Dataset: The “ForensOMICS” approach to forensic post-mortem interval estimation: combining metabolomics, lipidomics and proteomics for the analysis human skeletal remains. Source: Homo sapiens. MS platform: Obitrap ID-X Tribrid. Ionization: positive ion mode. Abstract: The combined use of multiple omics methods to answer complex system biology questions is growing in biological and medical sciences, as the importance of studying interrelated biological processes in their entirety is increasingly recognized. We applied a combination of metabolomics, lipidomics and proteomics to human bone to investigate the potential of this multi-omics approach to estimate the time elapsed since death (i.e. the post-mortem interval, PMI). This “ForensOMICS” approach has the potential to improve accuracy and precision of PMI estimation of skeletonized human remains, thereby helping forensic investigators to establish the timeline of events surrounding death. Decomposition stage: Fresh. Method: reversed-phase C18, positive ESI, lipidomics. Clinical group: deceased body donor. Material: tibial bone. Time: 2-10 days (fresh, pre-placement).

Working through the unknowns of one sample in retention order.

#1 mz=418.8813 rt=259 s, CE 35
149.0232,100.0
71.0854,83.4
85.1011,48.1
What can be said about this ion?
Small ions: 85.1011 C6H13+, 71.0854 C5H11+. The spectrum may be mixed.

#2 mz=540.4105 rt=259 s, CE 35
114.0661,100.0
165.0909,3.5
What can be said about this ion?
Tentative composition C27H58NO9+. This spectrum alone may not be enough to confirm it. The spectrum may be mixed.

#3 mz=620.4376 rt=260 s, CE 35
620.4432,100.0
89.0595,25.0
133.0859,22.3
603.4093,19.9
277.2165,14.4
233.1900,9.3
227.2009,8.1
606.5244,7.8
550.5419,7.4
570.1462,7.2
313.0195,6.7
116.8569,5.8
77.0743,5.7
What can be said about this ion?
Losses from the precursor: NH3 to 603.4093. Small ions: 133.0859 C6H13O3+, 89.0595 C4H9O2+. Possible markers: 133.0859 (polyethylene glycol unit), 89.0595 (polyethylene glycol unit).

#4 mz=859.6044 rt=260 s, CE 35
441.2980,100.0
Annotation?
Tentative composition C52H84NaO8+. Class: Benzene and substituted derivatives. Confidence 0.86.

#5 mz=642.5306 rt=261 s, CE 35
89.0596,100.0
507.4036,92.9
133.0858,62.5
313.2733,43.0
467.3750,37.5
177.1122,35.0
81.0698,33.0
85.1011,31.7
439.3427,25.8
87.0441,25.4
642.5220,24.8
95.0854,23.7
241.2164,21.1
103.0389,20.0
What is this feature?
Ion C37H72NO7+, likely [M+NH4]+ of C37H68O7; structure open. A better scan would help confirm this. Confidence 0.84.
Ranked candidates for C37H68O7 [M+NH4]+: CCCCCCCCCCCCC(O)C1CCC(C(O)CCCCCCC(O)CCCCCC2CC(CC(C)=O)C(=O)O2)O1 6%; CCCCCCC(O)CCCC(O)C1CCC(C2CCC(C(O)CCCCCCCCCCCCC3CC(C)OC3=O)O2)O1 4%; CCCCCCCCCCCCCCC(O)C1CCC(C(O)CCCCC(O)CCCCCC2CC(CC(C)=O)C(=O)O2)O1 3%; annoglacin B, CCCCCCCCCCCCC(O)C1CCC(C(O)CCCCC(O)CCCCCCCC(O)CC2=CC(C)OC2=O)O1 3%; Squamoxinone, CCCCCCCCCCCCC(O)C1CCC(C(O)CCCCCC(O)CCCCCCC2CC(CC(C)=O)C(=O)O2)O1 3%; not listed 81%
Fragment ions: 439.3427 C26H47O5+; 313.2733 C19H37O3+; 241.2164 C15H29O2+; 103.0389 C4H7O3+; 95.0854 C7H11+; 87.0441 C4H7O2+; 85.1011 C6H13+; 81.0698 C6H9+

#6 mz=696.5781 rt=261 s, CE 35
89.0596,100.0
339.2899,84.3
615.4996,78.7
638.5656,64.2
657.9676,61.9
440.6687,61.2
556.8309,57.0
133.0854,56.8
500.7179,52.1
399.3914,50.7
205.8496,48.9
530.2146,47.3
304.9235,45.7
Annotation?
Tentative composition C41H78NO7+.

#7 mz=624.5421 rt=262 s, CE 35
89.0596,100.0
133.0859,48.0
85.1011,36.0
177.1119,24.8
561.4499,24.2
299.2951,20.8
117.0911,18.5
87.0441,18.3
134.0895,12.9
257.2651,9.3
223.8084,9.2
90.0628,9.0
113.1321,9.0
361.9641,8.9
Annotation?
Ion C34H74NO8+, likely [M+NH4]+ of C34H70O8; structure open. Confidence 0.87. The spectrum may be mixed.
Fragment ions: 299.2951 C19H39O2+; 117.0911 C6H13O2+; 113.1321 C8H17+; 87.0441 C4H7O2+; 85.1011 C6H13+

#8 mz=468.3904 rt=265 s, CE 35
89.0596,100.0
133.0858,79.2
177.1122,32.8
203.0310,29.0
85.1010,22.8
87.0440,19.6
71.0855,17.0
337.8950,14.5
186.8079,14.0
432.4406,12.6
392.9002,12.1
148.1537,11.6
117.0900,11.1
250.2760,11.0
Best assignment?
Tentative composition C24H54NO7+. Confidence 0.52.
Ranked candidates for C24H50O7 [M+NH4]+: Hexaethylene glycol monododecyl ether, CCCCCCCCCCCCOCCOCCOCCOCCOCCOCCO 39%; not listed 61%
Fragment ions: 117.0900 C6H13O2+; 87.0440 C4H7O2+; 85.1010 C6H13+; 71.0855 C5H11+

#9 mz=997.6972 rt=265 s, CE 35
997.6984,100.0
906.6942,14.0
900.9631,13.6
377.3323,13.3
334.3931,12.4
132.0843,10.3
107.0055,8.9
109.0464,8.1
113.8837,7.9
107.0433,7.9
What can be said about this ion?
Tentative composition C57H98NaO12+. Another ion of the same compound would help confirm this.

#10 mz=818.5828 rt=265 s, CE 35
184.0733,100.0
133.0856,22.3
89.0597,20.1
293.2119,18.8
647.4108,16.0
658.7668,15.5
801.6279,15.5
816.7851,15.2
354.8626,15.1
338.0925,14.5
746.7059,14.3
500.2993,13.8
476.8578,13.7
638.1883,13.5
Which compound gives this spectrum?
Small ions: 133.0856 C6H13O3+, 89.0597 C4H9O2+. Possible markers: 133.0856 (polyethylene glycol unit), 89.0597 (polyethylene glycol unit).

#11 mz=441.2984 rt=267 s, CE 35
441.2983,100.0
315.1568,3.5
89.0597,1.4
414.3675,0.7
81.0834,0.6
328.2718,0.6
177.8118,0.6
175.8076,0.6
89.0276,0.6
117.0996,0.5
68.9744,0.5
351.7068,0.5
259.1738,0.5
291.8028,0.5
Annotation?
Tentative composition C26H42NaO4+.

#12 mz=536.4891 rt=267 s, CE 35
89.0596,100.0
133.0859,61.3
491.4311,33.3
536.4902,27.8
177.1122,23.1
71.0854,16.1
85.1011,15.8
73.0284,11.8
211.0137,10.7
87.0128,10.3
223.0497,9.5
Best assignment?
Ion C30H66NO6+, likely [M+NH4]+ of C30H62O6; structure open. Confidence 0.84. The spectrum may be mixed.
Ranked candidates for C30H62O6 [M+NH4]+: CCCCCCCCCCCCCCCCCCCCOCCOCCOCCOCCOCCO (in silico) 20%; not listed 80%
Fragment ions: 536.4902 precursor; 491.4311 C28H59O6+ (loss of C2H7N); 85.1011 C6H13+; 73.0284 C3H5O2+; 71.0854 C5H11+

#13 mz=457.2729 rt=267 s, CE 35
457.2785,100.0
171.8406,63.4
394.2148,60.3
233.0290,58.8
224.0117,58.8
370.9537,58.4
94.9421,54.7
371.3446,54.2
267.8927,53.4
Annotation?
Tentative composition C26H42KO4+. Another ion of the same compound would help confirm this.

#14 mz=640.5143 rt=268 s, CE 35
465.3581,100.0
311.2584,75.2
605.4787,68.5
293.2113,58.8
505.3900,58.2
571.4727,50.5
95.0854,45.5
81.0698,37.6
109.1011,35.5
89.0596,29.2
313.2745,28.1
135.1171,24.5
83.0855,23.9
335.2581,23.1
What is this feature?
Ion C37H70NO7+, likely [M+NH4]+ of C37H66O7; structure open. Confidence 0.87.
Fragment ions: 605.4787 C37H65O6+ (loss of H2O + NH3); 465.3581 C28H49O5+ (loss of C9H21NO2); 335.2581 C21H35O3+; 313.2745 C19H37O3+; 311.2584 C19H35O3+; 293.2113 C18H29O3+; 135.1171 C10H15+; 109.1011 C8H13+; 95.0854 C7H11+; 83.0855 C6H11+; 81.0698 C6H9+

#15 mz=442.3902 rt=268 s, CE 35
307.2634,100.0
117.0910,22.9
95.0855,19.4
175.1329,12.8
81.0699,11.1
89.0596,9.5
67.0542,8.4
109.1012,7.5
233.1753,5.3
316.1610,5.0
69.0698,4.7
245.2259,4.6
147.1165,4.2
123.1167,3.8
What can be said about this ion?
Small ions: 117.0910 C6H13O2+, 109.1012 C8H13+, 95.0855 C7H11+, 89.0596 C4H9O2+, 81.0699 C6H9+, 67.0542 C5H7+. Formula candidates: C26H52NO4+ (score 0.21, explains 63%). The spectrum may be mixed.

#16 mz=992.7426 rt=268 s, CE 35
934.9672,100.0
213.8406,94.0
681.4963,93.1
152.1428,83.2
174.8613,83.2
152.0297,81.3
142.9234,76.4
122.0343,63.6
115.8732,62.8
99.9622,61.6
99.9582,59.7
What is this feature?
Tentative composition C57H102NO12+. A better scan would help confirm this. Much of the strong signal is not assigned to this ion.

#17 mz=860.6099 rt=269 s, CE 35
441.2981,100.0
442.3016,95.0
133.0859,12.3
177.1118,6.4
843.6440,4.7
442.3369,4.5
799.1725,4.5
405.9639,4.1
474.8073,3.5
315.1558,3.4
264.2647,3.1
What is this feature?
Ion formula C52H84NaO8+; adduct and structure open. What was isolated is the M+1 isotope of that ion. Confidence 0.95. The spectrum may be mixed.

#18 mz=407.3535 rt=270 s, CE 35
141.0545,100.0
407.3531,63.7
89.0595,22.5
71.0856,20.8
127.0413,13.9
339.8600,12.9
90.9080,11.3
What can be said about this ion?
Small ions: 141.0545 C7H9O3+, 89.0595 C4H9O2+, 71.0856 C5H11+. Possible markers: 89.0595 (polyethylene glycol unit). The spectrum may be mixed.

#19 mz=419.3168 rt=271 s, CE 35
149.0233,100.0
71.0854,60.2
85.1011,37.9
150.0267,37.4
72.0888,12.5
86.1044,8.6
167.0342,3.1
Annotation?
Ion C26H43O4+, likely [M+H]+ of C26H42O4; structure open. Class: Benzene and substituted derivatives. Confidence 0.97.
Ranked candidates for C26H42O4 [M+H]+: Diisononyl phthalate, CC(C)CCCCCCOC(=O)c1ccccc1C(=O)OCCCCCCC(C)C 30%; Bis(3,5,5-trimethylhexyl) phthalate, CC(CCOC(=O)c1ccccc1C(=O)OCCC(C)CC(C)(C)C)CC(C)(C)C 5%; bis(2,4-dimethylheptyl) benzene-1,2-dicarboxylate, CCCC(C)CC(C)COC(=O)c1ccccc1C(=O)OCC(C)CC(C)CCC 3%; not listed 62%
Fragment ions: 149.0233 C8H5O3+; 85.1011 C6H13+; 71.0854 C5H11+

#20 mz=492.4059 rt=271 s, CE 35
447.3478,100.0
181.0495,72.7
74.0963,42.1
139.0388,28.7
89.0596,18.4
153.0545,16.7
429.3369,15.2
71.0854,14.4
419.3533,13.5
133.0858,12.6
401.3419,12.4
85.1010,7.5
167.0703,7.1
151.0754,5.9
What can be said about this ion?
Losses from the precursor: C2H7N to 447.3478, C3H9NO2 to 401.3419. Small ions: 153.0545 C8H9O3+, 151.0754 C9H11O2+, 139.0388 C7H7O3+, 133.0858 C6H13O3+, 89.0596 C4H9O2+, 85.1010 C6H13+, 74.0963 C4H12N+, 71.0854 C5H11+. Possible markers: 89.0596 (polyethylene glycol unit).

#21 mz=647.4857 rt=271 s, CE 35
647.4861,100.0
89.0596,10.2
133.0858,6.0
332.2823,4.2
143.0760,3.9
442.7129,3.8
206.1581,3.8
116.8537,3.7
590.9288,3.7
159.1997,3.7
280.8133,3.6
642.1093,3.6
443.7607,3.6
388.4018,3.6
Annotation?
Tentative composition C37H68NaO7+. A better scan would help confirm this.

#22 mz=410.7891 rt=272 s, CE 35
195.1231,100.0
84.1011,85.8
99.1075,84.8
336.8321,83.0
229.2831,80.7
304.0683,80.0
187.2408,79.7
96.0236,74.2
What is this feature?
Likely inorganic or metal-containing ion. A better scan would help confirm this. Confidence 0.78.

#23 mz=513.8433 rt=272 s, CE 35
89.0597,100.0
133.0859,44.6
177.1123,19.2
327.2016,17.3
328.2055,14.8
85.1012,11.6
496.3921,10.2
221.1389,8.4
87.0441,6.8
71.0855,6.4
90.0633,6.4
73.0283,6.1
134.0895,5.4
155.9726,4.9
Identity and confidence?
Likely inorganic or metal-containing ion. A better scan would help confirm this. Confidence 0.78.

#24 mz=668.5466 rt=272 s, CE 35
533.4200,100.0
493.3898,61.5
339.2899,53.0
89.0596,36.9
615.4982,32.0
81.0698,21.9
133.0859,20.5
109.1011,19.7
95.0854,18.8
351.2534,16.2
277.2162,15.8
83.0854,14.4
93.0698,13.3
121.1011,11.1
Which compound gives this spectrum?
Tentative composition C39H74NO7+. A better scan would help confirm this. Confidence 0.75. The spectrum may be mixed.
Fragment ions: 615.4982 C39H67O5+ (loss of 2 H2O + NH3); 493.3898 C30H53O5+ (loss of C9H21NO2); 351.2534 C21H35O4+; 339.2899 C21H39O3+; 277.2162 C18H29O2+; 121.1011 C9H13+; 109.1011 C8H13+; 95.0854 C7H11+; 93.0698 C7H9+; 83.0854 C6H11+; 81.0698 C6H9+

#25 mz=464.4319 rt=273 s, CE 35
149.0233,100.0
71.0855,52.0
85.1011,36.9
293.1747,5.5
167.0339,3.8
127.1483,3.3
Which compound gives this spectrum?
Ion formula C26H58NO5+; adduct and structure open. A better scan would help confirm this. The spectrum may be mixed.

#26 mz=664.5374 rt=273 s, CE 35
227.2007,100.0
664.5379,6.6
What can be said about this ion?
Formula candidates: C36H74NO9+ (score 0.52, explains 70%). The first would be C36H70O9 as [M+NH4]+.

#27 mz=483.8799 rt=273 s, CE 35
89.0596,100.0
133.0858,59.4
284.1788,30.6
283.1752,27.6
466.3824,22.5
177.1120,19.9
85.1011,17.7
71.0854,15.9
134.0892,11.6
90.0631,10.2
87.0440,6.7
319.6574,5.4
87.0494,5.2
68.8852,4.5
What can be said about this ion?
Small ions: 133.0858 C6H13O3+, 89.0596 C4H9O2+, 87.0440 C4H7O2+, 85.1011 C6H13+, 71.0854 C5H11+. Possible markers: 133.0858 (polyethylene glycol unit), 89.0596 (polyethylene glycol unit). The spectrum may be mixed.

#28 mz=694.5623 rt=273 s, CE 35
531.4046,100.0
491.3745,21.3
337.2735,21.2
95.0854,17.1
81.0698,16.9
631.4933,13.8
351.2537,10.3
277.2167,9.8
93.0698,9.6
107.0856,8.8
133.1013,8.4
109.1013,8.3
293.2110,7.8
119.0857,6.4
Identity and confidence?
Small ions: 133.1013 C10H13+, 119.0857 C9H11+, 109.1013 C8H13+, 107.0856 C8H11+, 95.0854 C7H11+, 93.0698 C7H9+, 81.0698 C6H9+.

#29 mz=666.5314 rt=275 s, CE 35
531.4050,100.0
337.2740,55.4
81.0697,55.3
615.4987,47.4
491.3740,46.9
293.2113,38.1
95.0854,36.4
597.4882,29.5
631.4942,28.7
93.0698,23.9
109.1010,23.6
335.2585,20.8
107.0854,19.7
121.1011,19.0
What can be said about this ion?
Tentative composition C39H72NO7+. Confidence 0.74.
Fragment ions: 631.4942 C39H67O6+ (loss of H2O + NH3); 491.3740 C30H51O5+ (loss of C9H21NO2); 337.2740 C21H37O3+; 335.2585 C21H35O3+; 293.2113 C18H29O3+; 121.1011 C9H13+; 109.1010 C8H13+; 107.0854 C8H11+; 95.0854 C7H11+; 93.0698 C7H9+; 81.0697 C6H9+
